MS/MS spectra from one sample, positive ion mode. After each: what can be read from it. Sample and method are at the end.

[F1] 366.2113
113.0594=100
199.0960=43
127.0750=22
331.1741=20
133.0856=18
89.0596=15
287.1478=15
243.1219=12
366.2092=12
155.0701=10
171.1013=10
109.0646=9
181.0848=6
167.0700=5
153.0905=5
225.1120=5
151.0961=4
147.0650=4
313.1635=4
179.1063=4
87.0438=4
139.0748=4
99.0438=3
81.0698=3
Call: Ion C16H32NO8+, likely [M+NH4]+ of C16H28O8; structure open. This scan alone may not settle the call. Retention time: 154 s.
Annotated peaks: 89.0596 C4H9O2+; 109.0646 C7H9O+; 113.0594 C6H9O2+; 127.0750 C7H11O2+; 133.0856 C6H13O3+; 147.0650 C6H11O4+; 151.0961 C6H15O4+; 153.0905 C9H13O2+; 155.0701 C8H11O3+; 167.0700 C9H11O3+; 171.1013 C9H15O3+; 179.1063 C11H15O2+; 181.0848 C10H13O3+; 199.0960 C10H15O4+; 287.1478 C14H23O6+ (C2H9NO2 lost); 313.1635 C16H25O6+ (2 H2O + NH3 lost); 331.1741 C16H27O7+ (H2O + NH3 lost); 366.2092 precursor

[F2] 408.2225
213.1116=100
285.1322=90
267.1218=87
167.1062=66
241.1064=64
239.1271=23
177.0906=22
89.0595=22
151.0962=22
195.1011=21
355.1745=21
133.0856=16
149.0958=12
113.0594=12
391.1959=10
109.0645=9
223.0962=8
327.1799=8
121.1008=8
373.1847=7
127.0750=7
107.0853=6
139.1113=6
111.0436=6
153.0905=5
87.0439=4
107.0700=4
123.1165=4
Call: Ion C18H34NO9+, likely [M+NH4]+ of C18H30O9; structure open. This scan alone may not settle the call. Retention time: 157 s.
Annotated peaks: 87.0439 C4H7O2+; 89.0595 C4H9O2+; 107.0853 C8H11+; 109.0645 C7H9O+; 111.0436 C6H7O2+; 113.0594 C6H9O2+; 121.1008 C9H13+; 127.0750 C7H11O2+; 133.0856 C6H13O3+; 139.1113 C9H15O+; 149.0958 C10H13O+; 151.0962 C6H15O4+; 153.0905 C9H13O2+; 167.1062 C10H15O2+; 177.0906 C11H13O2+; 195.1011 C11H15O3+; 213.1116 C11H17O4+; 223.0962 C12H15O4+; 327.1799 C17H27O6+ (CH7NO3 lost); 355.1745 C18H27O7+ (2 H2O + NH3 lost); 373.1847 C18H29O8+ (H2O + NH3 lost); 391.1959 C18H31O9+ (NH3 lost)

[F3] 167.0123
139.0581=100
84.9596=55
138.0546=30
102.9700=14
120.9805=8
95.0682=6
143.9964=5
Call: Reads as inorganic or metal-containing ion. This scan alone may not settle the call. Retention time: 173 s.

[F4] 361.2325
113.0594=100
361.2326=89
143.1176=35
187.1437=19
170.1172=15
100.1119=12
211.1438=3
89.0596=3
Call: Candidate ion formulas, none certain: C17H33N2O6+ (96% of fragment height). The first would be C17H32N2O6 as [M+H]+. Assuming C17H33N2O6+: assigned ions: 187.1437 C9H19N2O2+, 170.1172 C9H16NO2+, 143.1176 C7H15N2O+, 113.0594 C6H9O2+, 100.1119 C6H14N+. Retention time: 149 s.

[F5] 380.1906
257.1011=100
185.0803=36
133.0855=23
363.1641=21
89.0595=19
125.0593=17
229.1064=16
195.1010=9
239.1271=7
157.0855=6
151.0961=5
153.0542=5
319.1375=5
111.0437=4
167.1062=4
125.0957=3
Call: Ion C16H30NO9+, likely [M+NH4]+ of C16H26O9; structure open. Retention time: 151 s.
Annotated peaks: 89.0595 C4H9O2+; 111.0437 C6H7O2+; 125.0593 C7H9O2+; 133.0855 C6H13O3+; 151.0961 C6H15O4+; 153.0542 C8H9O3+; 157.0855 C8H13O3+; 185.0803 C9H13O4+; 195.1010 C11H15O3+; 229.1064 C11H17O5+; 239.1271 C13H19O4+; 319.1375 C14H23O8+ (C2H7NO lost); 363.1641 C16H27O9+ (NH3 lost)

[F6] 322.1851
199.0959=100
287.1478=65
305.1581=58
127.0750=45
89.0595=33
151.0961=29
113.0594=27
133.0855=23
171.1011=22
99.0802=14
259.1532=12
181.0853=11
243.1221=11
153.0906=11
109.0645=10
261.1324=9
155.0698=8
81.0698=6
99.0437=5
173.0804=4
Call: Ion C14H28NO7+, likely [M+NH4]+ of C14H24O7; structure open. Retention time: 146 s.
Annotated peaks: 81.0698 C6H9+; 89.0595 C4H9O2+; 99.0437 C5H7O2+; 99.0802 C6H11O+; 109.0645 C7H9O+; 113.0594 C6H9O2+; 127.0750 C7H11O2+; 133.0855 C6H13O3+; 151.0961 C6H15O4+; 153.0906 C9H13O2+; 155.0698 C8H11O3+; 171.1011 C9H15O3+; 243.1221 C12H19O5+ (C2H9NO2 lost); 259.1532 C13H23O5+ (CH5NO2 lost); 261.1324 C12H21O6+ (C2H7NO lost); 287.1478 C14H23O6+ (H2O + NH3 lost); 305.1581 C14H25O7+ (NH3 lost)

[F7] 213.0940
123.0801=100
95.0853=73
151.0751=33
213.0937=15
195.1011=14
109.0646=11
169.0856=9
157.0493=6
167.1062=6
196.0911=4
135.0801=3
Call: Ion C11H17O2S+, likely [M+H]+ of C11H16O2S; structure open. Retention time: 161 s.
Annotated peaks: 95.0853 C7H11+; 109.0646 C7H9O+; 123.0801 C8H11O+ (C3H6OS lost); 151.0751 C9H11O2+ (C2H6S lost); 167.1062 C10H15O2+ (CH2S lost); 213.0937 precursor

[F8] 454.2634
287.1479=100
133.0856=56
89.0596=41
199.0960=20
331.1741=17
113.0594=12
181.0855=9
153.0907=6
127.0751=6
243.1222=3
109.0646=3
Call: Ion C20H40NO10+, likely [M+NH4]+ of C20H36O10; structure open. Retention time: 168 s.
Annotated peaks: 89.0596 C4H9O2+; 113.0594 C6H9O2+; 127.0751 C7H11O2+; 133.0856 C6H13O3+; 153.0907 C9H13O2+; 181.0855 C10H13O3+; 199.0960 C10H15O4+

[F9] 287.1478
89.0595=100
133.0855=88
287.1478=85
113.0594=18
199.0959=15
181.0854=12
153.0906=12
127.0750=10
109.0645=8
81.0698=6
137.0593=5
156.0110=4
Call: Tentative composition C14H23O6+. This scan alone may not settle the call. Retention time: 157 s.
Annotated peaks: 81.0698 C6H9+; 89.0595 C4H9O2+; 109.0645 C7H9O+; 113.0594 C6H9O2+; 127.0750 C7H11O2+; 133.0855 C6H13O3+; 137.0593 C8H9O2+; 153.0906 C9H13O2+; 181.0854 C10H13O3+; 199.0959 C10H15O4+ (C4H8O2 lost); 287.1478 precursor

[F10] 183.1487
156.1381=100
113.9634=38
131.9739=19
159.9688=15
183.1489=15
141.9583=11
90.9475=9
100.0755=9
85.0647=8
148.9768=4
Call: Ion C10H19N2O+, likely [M+H]+ of C10H18N2O; structure open. Retention time: 164 s.
Annotated peaks: 85.0647 C5H9O+ (C5H10N2 lost); 100.0755 C5H10NO+ (C5H9N lost); 156.1381 C9H18NO+ (HCN lost); 183.1489 precursor

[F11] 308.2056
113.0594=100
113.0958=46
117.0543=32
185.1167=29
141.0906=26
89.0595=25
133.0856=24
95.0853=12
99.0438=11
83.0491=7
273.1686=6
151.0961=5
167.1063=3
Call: Tentative composition C14H30NO6+. Retention time: 158 s.
Annotated peaks: 83.0491 C5H7O+; 89.0595 C4H9O2+; 95.0853 C7H11+; 99.0438 C5H7O2+; 113.0594 C6H9O2+; 113.0958 C7H13O+; 117.0543 C5H9O3+; 133.0856 C6H13O3+; 141.0906 C8H13O2+; 151.0961 C6H15O4+; 273.1686 C14H25O5+ (H2O + NH3 lost)

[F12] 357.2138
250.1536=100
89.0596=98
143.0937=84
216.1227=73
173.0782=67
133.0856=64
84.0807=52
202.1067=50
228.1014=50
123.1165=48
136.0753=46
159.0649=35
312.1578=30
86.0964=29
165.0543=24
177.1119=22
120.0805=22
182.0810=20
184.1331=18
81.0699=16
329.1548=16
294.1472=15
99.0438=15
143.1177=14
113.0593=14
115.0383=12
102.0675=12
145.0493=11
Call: Small ions: 145.0493 C6H9O4+, 143.1177 C7H15N2O+, 136.0753 C8H10NO+, 133.0856 C6H13O3+, 123.1165 C9H15+, 120.0805 C8H10N+, 115.0383 C5H7O3+, 113.0593 C6H9O2+, 99.0438 C5H7O2+, 89.0596 C4H9O2+, 86.0964 C5H12N+, 84.0807 C5H10N+, 81.0699 C6H9+. Often a marker: 136.0753 (tyrosine immonium), 133.0856 (polyethylene glycol unit), 120.0805 (phenylalanine immonium); isomers are possible. Retention time: 148 s.

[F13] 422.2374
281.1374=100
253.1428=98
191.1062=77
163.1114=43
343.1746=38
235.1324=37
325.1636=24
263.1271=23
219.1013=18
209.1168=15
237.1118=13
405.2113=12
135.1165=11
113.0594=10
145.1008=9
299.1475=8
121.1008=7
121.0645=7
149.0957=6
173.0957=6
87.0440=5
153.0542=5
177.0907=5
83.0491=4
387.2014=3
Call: Ion C19H36NO9+, likely [M+NH4]+ of C19H32O9; structure open. Much of the strong signal is not assigned to this ion. Retention time: 170 s.

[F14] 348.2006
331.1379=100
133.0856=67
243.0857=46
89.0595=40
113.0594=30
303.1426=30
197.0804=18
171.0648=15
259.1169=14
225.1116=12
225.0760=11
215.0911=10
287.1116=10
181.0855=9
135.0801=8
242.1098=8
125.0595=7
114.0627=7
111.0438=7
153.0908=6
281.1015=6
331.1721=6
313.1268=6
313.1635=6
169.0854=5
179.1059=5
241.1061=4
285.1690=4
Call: Ion C16H30NO7+, likely [M+NH4]+ of C16H26O7; structure open. Retention time: 157 s.
Annotated peaks: 89.0595 C4H9O2+; 111.0438 C6H7O2+; 113.0594 C6H9O2+; 125.0595 C7H9O2+; 133.0856 C6H13O3+; 135.0801 C9H11O+; 153.0908 C9H13O2+; 169.0854 C9H13O3+; 171.0648 C8H11O4+; 179.1059 C11H15O2+; 181.0855 C10H13O3+; 215.0911 C10H15O5+; 259.1169 C12H19O6+ (C4H11NO lost); 285.1690 C15H25O5+ (CH5NO2 lost); 303.1426 C14H23O7+ (C2H7N lost); 313.1635 C16H25O6+ (H2O + NH3 lost)

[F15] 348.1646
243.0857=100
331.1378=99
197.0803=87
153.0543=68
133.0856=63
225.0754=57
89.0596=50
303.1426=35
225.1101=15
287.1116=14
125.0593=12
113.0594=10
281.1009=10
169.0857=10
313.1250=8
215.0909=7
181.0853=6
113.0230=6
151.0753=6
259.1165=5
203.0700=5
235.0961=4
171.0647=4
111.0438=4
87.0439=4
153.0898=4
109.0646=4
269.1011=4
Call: Ion C15H26NO8+, likely [M+NH4]+ of C15H22O8; structure open. Retention time: 154 s.
Annotated peaks: 89.0596 C4H9O2+; 111.0438 C6H7O2+; 113.0230 C5H5O3+; 113.0594 C6H9O2+; 125.0593 C7H9O2+; 133.0856 C6H13O3+; 151.0753 C9H11O2+; 153.0543 C8H9O3+; 169.0857 C9H13O3+; 171.0647 C8H11O4+; 181.0853 C10H13O3+; 197.0803 C10H13O4+; 203.0700 C12H11O3+; 215.0909 C10H15O5+; 235.0961 C13H15O4+; 243.0857 C11H15O6+; 259.1165 C12H19O6+ (C3H7NO2 lost); 281.1009 C14H17O6+ (CH9NO2 lost); 287.1116 C13H19O7+ (C2H7NO lost); 303.1426 C14H23O7+ (CH3NO lost); 331.1378 C15H23O8+ (NH3 lost)

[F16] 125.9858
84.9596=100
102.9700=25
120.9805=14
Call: Probably not a sample metabolite as such: calcium adduct ion, CaC3H4NO2+. Retention time: 159 s.

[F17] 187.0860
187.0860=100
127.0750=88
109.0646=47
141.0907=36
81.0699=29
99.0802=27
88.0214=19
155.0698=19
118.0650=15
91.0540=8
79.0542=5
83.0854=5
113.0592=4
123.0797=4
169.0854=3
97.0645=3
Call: Tentative composition C11H11N2O+. This scan alone may not settle the call. Retention time: 166 s.

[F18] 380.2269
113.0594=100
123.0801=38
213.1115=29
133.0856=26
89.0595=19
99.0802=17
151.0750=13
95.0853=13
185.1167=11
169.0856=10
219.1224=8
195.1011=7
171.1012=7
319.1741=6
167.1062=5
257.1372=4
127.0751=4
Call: Ion C17H34NO8+, likely [M+NH4]+ of C17H30O8; structure open. Retention time: 175 s.
Annotated peaks: 89.0595 C4H9O2+; 95.0853 C7H11+; 99.0802 C6H11O+; 113.0594 C6H9O2+; 123.0801 C8H11O+; 133.0856 C6H13O3+; 151.0750 C9H11O2+; 167.1062 C10H15O2+; 169.0856 C9H13O3+; 171.1012 C9H15O3+; 185.1167 C10H17O3+; 195.1011 C11H15O3+; 219.1224 C10H19O5+; 319.1741 C15H27O7+ (C2H7NO lost)

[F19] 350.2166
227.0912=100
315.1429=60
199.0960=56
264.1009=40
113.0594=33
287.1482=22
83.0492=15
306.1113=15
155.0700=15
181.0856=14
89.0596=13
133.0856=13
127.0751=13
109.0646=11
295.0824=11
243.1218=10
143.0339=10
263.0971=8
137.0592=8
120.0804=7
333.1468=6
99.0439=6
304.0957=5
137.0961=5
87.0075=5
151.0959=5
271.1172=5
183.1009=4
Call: Tentative composition C16H32NO7+. This scan alone may not settle the call. Much of the strong signal is not assigned to this ion. Retention time: 152 s.

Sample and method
Sample origin: Homo sapiens
Instrument: Q Exactive
Study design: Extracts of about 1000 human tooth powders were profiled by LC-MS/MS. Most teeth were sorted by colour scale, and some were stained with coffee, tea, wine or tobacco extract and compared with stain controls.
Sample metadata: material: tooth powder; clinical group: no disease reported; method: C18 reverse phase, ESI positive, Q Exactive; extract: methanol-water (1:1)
Study: phase2 1000 teeth
Tags: Teeth, Stains
